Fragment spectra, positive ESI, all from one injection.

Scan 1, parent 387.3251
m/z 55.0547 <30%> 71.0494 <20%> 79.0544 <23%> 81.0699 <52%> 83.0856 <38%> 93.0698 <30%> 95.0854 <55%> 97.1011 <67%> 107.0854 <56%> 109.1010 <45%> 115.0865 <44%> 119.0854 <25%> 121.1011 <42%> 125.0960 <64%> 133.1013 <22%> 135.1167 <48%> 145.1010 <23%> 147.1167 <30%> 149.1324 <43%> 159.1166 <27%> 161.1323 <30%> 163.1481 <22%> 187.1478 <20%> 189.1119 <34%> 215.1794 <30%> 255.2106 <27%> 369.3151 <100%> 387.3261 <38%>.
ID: Losses from the precursor: H2O to 369.3151. Small ions: 163.1481 C12H19+, 161.1323 C12H17+, 159.1166 C12H15+, 149.1324 C11H17+, 147.1167 C11H15+, 145.1010 C11H13+, 135.1167 C10H15+, 125.0960 C8H13O+, 119.0854 C9H11+, 115.0865 C5H11N2O+, 109.1010 C8H13+, 107.0854 C8H11+, 97.1011 C7H13+, 95.0854 C7H11+, 93.0698 C7H9+, 83.0856 C6H11+, 81.0699 C6H9+, 79.0544 C6H7+, 71.0494 C4H7O+, 55.0547 C4H7+. No formula scored well. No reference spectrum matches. Observed at 330 s.

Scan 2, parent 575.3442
m/z 55.0547 <11%>[C4H7+] 67.0545 <9%>[C5H7+] 69.0337 <7%>[C4H5O+] 69.0701 <5%>[C5H9+] 79.0544 <11%>[C6H7+] 81.0700 <10%>[C6H9+] 83.0856 <18%>[C6H11+] 93.0696 <6%>[C7H9+] 95.0854 <4%>[C7H11+] 97.1012 <68%>[C7H13+] 107.0853 <22%>[C8H11+] 109.1011 <9%>[C8H13+] 111.0801 <5%>[C7H11O+] 125.0961 <100%>[C8H13O+] 135.0803 <14%>[C9H11O+] 143.1065 <10%>[C8H15O2+] 153.0907 <13%>[C9H13O2+] 171.1011 <14%>[C9H15O3+] 189.1121 <98%>[C9H17O4+] 227.1058 <5%>[C15H15O2+] 227.1277 <72%>[C12H19O4+] 245.1377 <22%>[C12H21O5+] 369.2271 <35%>[C20H33O6+] 387.2382 <38%>[C20H35O7+ (C9H16O4 lost)] 397.2220 <5%>[C21H33O7+ (C8H18O4 lost)] 415.2314 <21%>[C21H35O8+ (C8H16O3 lost)] 539.3196 <12%>[C29H47O9+ (2 H2O lost)] 557.3277 <7%>.
ID: Ion formula probably C29H51O11+. Observed at 332 s.

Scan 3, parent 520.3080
m/z 81.0699 <24%>[C6H9+] 95.0854 <34%>[C7H11+] 97.0648 <18%>[C6H9O+] 97.1012 <19%>[C7H13+] 107.0856 <28%>[C8H11+] 109.1011 <38%>[C8H13+] 121.1011 <26%> 126.0219 <93%>[C2H8NO3S+] 133.1010 <19%> 135.1167 <30%>[C10H15+] 145.1014 <29%>[C11H13+] 147.1168 <23%>[C11H15+] 157.1010 <35%>[C12H13+] 159.1167 <36%>[C12H15+] 161.0960 <18%>[C11H13O+] 161.1325 <27%>[C12H17+] 171.1170 <26%>[C13H15+] 173.1324 <25%>[C13H17+] 175.1119 <21%>[C12H15O+] 211.1483 <20%>[C16H19+] 250.1113 <16%>[C10H20NO4S+] 251.1798 <18%>[C19H23+] 269.1905 <27%>[C19H25O+] 367.3003 <25%>[C26H39O+ (C3H7NO4S lost)] 377.2843 <51%>[C27H37O+ (C2H9NO4S lost)] 395.2939 <100%>[C27H39O2+ (C2H7NO3S lost)] 502.2997 <30%>[C29H44NO4S+ (H2O lost)] 520.3120 <43%>[C29H46NO5S+ (precursor)].
ID: Ion formula probably C29H46NO5S+. This scan alone may not settle the call. Confidence 0.66. Observed at 333 s.

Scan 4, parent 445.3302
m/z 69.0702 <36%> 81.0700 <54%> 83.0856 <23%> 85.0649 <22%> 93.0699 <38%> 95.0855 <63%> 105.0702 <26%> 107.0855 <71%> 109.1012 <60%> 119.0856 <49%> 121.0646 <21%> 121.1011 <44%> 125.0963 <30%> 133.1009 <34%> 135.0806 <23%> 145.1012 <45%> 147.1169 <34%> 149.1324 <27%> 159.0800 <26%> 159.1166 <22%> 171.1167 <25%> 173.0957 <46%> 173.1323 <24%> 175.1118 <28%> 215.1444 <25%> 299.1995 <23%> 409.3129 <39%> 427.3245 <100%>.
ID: Small ions: 173.1323 C13H17+, 171.1167 C13H15+, 159.1166 C12H15+, 159.0800 C11H11O+, 149.1324 C11H17+, 147.1169 C11H15+, 145.1012 C11H13+, 135.0806 C9H11O+, 125.0963 C8H13O+, 121.0646 C8H9O+, 119.0856 C9H11+, 109.1012 C8H13+, 107.0855 C8H11+, 105.0702 C8H9+, 95.0855 C7H11+, 93.0699 C7H9+, 85.0649 C5H9O+, 83.0856 C6H11+, 81.0700 C6H9+, 69.0702 C5H9+. No formula scored well. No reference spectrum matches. Observed at 334 s.

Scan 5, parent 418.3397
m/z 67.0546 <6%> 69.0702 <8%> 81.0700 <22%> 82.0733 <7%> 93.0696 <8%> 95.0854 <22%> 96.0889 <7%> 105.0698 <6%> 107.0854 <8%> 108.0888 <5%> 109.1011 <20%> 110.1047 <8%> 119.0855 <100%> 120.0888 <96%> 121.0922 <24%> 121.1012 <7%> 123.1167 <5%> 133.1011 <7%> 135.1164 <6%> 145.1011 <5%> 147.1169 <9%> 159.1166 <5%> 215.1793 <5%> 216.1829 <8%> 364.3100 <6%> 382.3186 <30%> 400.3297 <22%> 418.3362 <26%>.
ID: Composition C27H45O3+; not identified further. What was isolated is the M+1 isotope of that ion. Observed at 334 s.

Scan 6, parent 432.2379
m/z 58.0656 <3%> 69.0338 <5%>[C4H5O+] 81.0699 <8%>[C6H9+] 93.0699 <4%>[C7H9+] 95.0855 <9%>[C7H11+] 97.1013 <3%> 105.0698 <5%>[C8H9+] 107.0854 <16%>[C8H11+] 109.1012 <6%>[C8H13+] 119.0855 <100%>[C9H11+] 121.1011 <4%> 129.0542 <4%> 133.1009 <4%> 135.0804 <37%>[C9H11O+] 135.1166 <4%> 145.1013 <4%> 147.1170 <5%>[C11H15+] 159.1167 <4%> 368.3019 <4%> 378.2866 <4%> 386.3130 <10%> 396.2964 <14%> 397.3087 <7%> 414.3060 <17%> 415.3206 <7%>.
ID: Ion formula probably C24H34NO6+. Confidence 0.55. Observed at 335 s.

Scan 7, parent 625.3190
m/z 55.0547 <10%>[C4H7+] 79.0543 <4%>[C6H7+] 81.0700 <9%>[C6H9+] 83.0856 <11%>[C6H11+] 91.0545 <3%> 93.0695 <5%>[C7H9+] 95.0855 <4%>[C7H11+] 97.1010 <37%>[C7H13+] 107.0855 <9%>[C8H11+] 109.0639 <4%> 109.1004 <5%>[C8H13+] 119.0850 <4%>[C9H11+] 125.0960 <48%>[C8H13O+] 135.0802 <5%>[C9H11O+] 153.0911 <5%>[C9H13O2+] 171.1017 <8%>[C9H15O3+] 189.1120 <26%>[C9H17O4+] 211.0938 <98%>[C9H16NaO4+] 217.9914 <3%> 227.1274 <43%>[C12H19O4+] 311.1260 <4%> 353.1948 <4%>[C19H29O6+] 410.1776 <4%> 415.2318 <5%>[C21H35O8+] 437.2144 <73%>[C21H34NaO8+ (C9H16O4 lost)] 447.8138 <4%> 625.3181 <100%>[C30H50NaO12+ (precursor)].
ID: Ion formula probably C30H50NaO12+. Observed at 337 s.

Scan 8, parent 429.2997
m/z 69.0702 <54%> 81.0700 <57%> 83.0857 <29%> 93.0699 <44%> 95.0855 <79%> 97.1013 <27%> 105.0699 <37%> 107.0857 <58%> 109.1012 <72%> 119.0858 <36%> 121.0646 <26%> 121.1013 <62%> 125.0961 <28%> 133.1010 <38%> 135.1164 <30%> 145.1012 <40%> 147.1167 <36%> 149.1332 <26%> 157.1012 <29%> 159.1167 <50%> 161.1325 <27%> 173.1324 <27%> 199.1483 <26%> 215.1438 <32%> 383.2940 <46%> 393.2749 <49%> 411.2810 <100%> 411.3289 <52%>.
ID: Losses from the precursor: CH2O2 to 383.2940. Small ions: 173.1324 C13H17+, 161.1325 C12H17+, 159.1167 C12H15+, 157.1012 C12H13+, 147.1167 C11H15+, 145.1012 C11H13+, 135.1164 C10H15+, 125.0961 C8H13O+, 121.0646 C8H9O+, 119.0858 C9H11+, 109.1012 C8H13+, 107.0857 C8H11+, 105.0699 C8H9+, 97.1013 C7H13+, 95.0855 C7H11+, 93.0699 C7H9+, 83.0857 C6H11+, 81.0700 C6H9+, 69.0702 C5H9+. No formula scored well. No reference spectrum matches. Observed at 339 s.

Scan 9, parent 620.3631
m/z 55.0547 <11%>[C4H7+] 79.0545 <5%>[C6H7+] 83.0857 <8%>[C6H11+] 86.9987 <5%> 93.0703 <6%>[C7H9+] 97.1012 <33%>[C7H13+] 107.0856 <11%>[C8H11+] 111.0806 <5%>[C7H11O+] 124.1406 <5%> 125.0962 <66%>[C8H13O+] 153.0909 <22%>[C9H13O2+] 171.1010 <12%>[C9H15O3+] 189.1121 <64%>[C9H17O4+] 200.8380 <5%> 227.1279 <100%>[C12H19O4+] 245.1386 <14%>[C12H21O5+] 357.2552 <5%> 397.2224 <32%>[C21H33O7+] 415.2329 <46%>[C21H35O8+].
ID: Ion formula probably C30H54NO12+. Observed at 339 s.

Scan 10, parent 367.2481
m/z 55.0547 <9%>[C4H7+] 67.0545 <14%>[C5H7+] 71.0858 <30%>[C5H11+] 79.0544 <9%>[C6H7+] 81.0701 <23%>[C6H9+] 83.0857 <10%>[C6H11+] 91.0542 <8%>[C7H7+] 93.0698 <15%>[C7H9+] 95.0855 <21%>[C7H11+] 97.1013 <17%>[C7H13+] 99.0805 <22%>[C6H11O+] 105.0701 <13%>[C8H9+] 107.0856 <19%>[C8H11+] 109.1011 <14%>[C8H13+] 125.0962 <17%>[C8H13O+] 133.1012 <13%> 135.1167 <10%>[C10H15+] 145.1013 <11%>[C11H13+] 147.1169 <10%>[C11H15+] 151.1121 <9%>[C10H15O+] 159.1169 <14%>[C12H15+] 173.1322 <9%>[C13H17+ (C8H18O5 lost)] 180.9897 <35%> 189.1124 <10%>[C9H17O4+ (C12H18O lost)] 275.2008 <19%>[C18H27O2+ (C3H8O3 lost)] 293.2111 <100%>[C18H29O3+ (C3H6O2 lost)] 349.2894 <11%> 367.2469 <32%>[C21H35O5+ (precursor)].
ID: Ion formula probably C21H35O5+. Confidence 0.54. Observed at 340 s.

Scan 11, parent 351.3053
m/z 81.0700 <15%>[C6H9+] 93.0700 <7%>[C7H9+] 95.0855 <18%>[C7H11+] 105.0699 <7%>[C8H9+] 107.0855 <11%>[C8H11+] 109.1012 <14%>[C8H13+] 119.0855 <8%>[C9H11+] 121.1011 <10%> 123.1169 <9%>[C9H15+] 133.1011 <9%> 135.1168 <12%>[C10H15+] 145.1010 <6%>[C11H13+] 147.1168 <8%>[C11H15+] 149.1325 <11%>[C11H17+] 159.1169 <7%>[C12H15+ (C14H24 lost)] 161.1324 <6%>[C12H17+ (C14H22 lost)] 173.1324 <7%>[C13H17+ (C13H22 lost)] 175.1481 <6%>[C13H19+ (C13H20 lost)] 187.1480 <6%>[C14H19+ (C12H20 lost)] 189.1636 <7%>[C14H21+ (C12H18 lost)] 201.1637 <6%>[C15H21+ (C11H18 lost)] 213.1637 <5%>[C16H21+ (C10H18 lost)] 215.1794 <8%>[C16H23+ (C10H16 lost)] 227.1791 <6%>[C17H23+ (C9H16 lost)] 241.1954 <11%>[C18H25+ (C8H14 lost)] 255.2104 <6%>[C19H27+ (C7H12 lost)] 334.2406 <6%> 351.3043 <100%>[C26H39+ (precursor)].
ID: Ion formula probably C26H39+. Confidence 0.74. Observed at 340 s.

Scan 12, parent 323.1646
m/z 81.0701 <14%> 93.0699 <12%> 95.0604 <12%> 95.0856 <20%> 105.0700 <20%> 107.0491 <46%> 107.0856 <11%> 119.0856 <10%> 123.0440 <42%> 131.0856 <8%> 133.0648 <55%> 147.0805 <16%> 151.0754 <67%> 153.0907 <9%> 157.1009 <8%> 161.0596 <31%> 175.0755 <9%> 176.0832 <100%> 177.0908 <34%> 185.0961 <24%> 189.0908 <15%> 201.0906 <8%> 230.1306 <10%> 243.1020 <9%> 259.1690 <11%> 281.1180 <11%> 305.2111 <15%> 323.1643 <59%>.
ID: Losses from the precursor: C3H6 to 281.1180. Tentative formulas, best first: C21H23O3+ (89% of fragment height). Assuming C21H23O3+: fragment formulas: 281.1180 C18H17O3+, 243.1020 C15H15O3+, 201.0906 C13H13O2+, 189.0908 C12H13O2+, 185.0961 C13H13O+, 177.0908 C11H13O2+, 175.0755 C11H11O2+, 161.0596 C10H9O2+, 157.1009 C12H13+, 153.0907 C9H13O2+, 151.0754 C9H11O2+, 147.0805 C10H11O+, 133.0648 C9H9O+, 131.0856 C10H11+, 123.0440 C7H7O2+, 119.0856 C9H11+, 107.0856 C8H11+, 107.0491 C7H7O+, 105.0700 C8H9+, 95.0856 C7H11+, 93.0699 C7H9+, 81.0701 C6H9+. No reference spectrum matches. Observed at 341 s.

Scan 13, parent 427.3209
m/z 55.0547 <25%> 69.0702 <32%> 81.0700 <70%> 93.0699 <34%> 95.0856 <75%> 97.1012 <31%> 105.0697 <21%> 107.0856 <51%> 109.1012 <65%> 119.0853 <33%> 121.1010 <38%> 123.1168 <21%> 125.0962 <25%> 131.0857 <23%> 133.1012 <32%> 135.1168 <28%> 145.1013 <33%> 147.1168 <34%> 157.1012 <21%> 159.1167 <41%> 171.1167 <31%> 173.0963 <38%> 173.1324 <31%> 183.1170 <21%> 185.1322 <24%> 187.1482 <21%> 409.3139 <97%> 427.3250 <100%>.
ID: Small ions: 173.1324 C13H17+, 171.1167 C13H15+, 159.1167 C12H15+, 157.1012 C12H13+, 147.1168 C11H15+, 145.1013 C11H13+, 135.1168 C10H15+, 131.0857 C10H11+, 125.0962 C8H13O+, 123.1168 C9H15+, 119.0853 C9H11+, 109.1012 C8H13+, 107.0856 C8H11+, 105.0697 C8H9+, 97.1012 C7H13+, 95.0856 C7H11+, 93.0699 C7H9+, 81.0700 C6H9+, 69.0702 C5H9+. No formula scored well. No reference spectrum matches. Observed at 341 s.

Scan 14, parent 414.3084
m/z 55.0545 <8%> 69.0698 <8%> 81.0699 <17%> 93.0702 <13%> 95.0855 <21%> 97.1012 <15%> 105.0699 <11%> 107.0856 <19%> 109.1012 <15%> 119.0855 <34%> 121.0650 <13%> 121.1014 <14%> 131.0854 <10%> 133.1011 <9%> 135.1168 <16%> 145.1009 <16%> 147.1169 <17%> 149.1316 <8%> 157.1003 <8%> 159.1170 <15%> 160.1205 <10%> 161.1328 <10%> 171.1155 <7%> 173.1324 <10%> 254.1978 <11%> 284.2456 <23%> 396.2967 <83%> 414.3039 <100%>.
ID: Composition C27H41O3+; not identified further. What was isolated is the M+1 isotope of that ion. Confidence 0.98. Observed at 344 s.

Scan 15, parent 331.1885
m/z 55.0547 <5%>[C4H7+] 67.0546 <7%>[C5H7+] 69.0702 <7%>[C5H9+] 81.0700 <11%>[C6H9+] 83.0858 <5%>[C6H11+] 87.0262 <8%> 93.0700 <6%>[C7H9+] 95.0856 <9%>[C7H11+] 97.1012 <3%>[C7H13+] 105.0698 <4%>[C8H9+] 107.0856 <6%>[C8H11+] 109.1014 <10%>[C8H13+] 119.0856 <6%>[C9H11+] 121.1011 <5%> 123.1170 <3%>[C9H15+] 133.1011 <5%> 135.1169 <4%>[C10H15+ (C10H12O4 lost)] 145.1012 <3%>[C11H13+ (C9H14O4 lost)] 147.1169 <3%>[C11H15+ (C9H12O4 lost)] 159.1171 <3%>[C12H15+ (C8H12O4 lost)] 161.1326 <2%>[C12H17+ (C8H10O4 lost)] 163.1123 <3%>[C11H15O+ (C9H12O3 lost)] 171.1173 <3%>[C13H15+ (C7H12O4 lost)] 173.1329 <4%>[C13H17+ (C7H10O4 lost)] 295.2097 <6%> 313.1815 <5%> 313.2191 <40%> 331.1888 <100%>[C20H27O4+ (precursor)].
ID: Composition C20H27O4+; not identified further. Confidence 0.99. Observed at 345 s.

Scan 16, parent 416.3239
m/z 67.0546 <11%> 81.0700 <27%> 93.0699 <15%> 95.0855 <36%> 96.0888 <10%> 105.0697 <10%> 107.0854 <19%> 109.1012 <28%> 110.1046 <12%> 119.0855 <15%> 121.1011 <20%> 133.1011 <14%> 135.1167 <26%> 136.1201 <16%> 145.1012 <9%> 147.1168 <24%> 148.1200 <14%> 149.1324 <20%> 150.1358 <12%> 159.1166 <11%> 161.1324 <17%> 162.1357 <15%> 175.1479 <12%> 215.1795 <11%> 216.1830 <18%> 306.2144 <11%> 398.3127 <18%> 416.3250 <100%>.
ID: Likely formula C27H42O3 ([M+H]+, ion C27H43O3+). What was isolated is the M+1 isotope of that ion. Confidence 0.76. Observed at 346 s.

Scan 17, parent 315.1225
m/z 69.0702 <4%> 93.0700 <4%>[C7H9+] 95.0855 <8%>[C7H11+] 105.0336 <25%>[C7H5O+ benzoyl] 107.0853 <6%>[C8H11+] 119.0855 <7%>[C9H11+ (C9H8O5 lost)] 133.1008 <4%> 135.1171 <4%> 145.1015 <4%> 147.1169 <6%>[C11H15+ (C7H4O5 lost)] 149.0597 <100%>[C9H9O2+ (C9H10O3 lost)] 159.1166 <4%>[C12H15+ (C6H4O5 lost)] 161.1331 <5%> 173.1325 <8%> 201.1623 <3%> 297.1856 <4%>.
ID: [M+H]+ of C18H18O5, probably Diethylene glycol dibenzoate, O=C(OCCOCCOC(=O)c1ccccc1)c1ccccc1. Confidence 0.82. Observed at 347 s.
Possible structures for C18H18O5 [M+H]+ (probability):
  Diethylene glycol dibenzoate, O=C(OCCOCCOC(=O)c1ccccc1)c1ccccc1: 82%
  not listed: 18%

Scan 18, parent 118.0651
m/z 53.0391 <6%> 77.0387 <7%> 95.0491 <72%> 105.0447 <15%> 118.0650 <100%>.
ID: Ion formula probably C8H8N+. Observed at 347 s.

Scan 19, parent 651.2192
m/z 50.9443 <4%> 63.9306 <4%> 91.0394 <4%>[C3H7O3+] 98.0718 <4%> 109.1007 <5%>[C8H13+] 275.9162 <5%> 283.0037 <5%> 333.3376 <5%> 337.1047 <100%>[C18H18NaO5+] 398.2562 <5%> 463.2809 <16%> 599.9564 <5%>.
ID: Ion formula probably C36H36NaO10+. Confidence 0.65. Observed at 351 s.

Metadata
Source given for the study: environmental samples
MS platform: Q Exactive
Method: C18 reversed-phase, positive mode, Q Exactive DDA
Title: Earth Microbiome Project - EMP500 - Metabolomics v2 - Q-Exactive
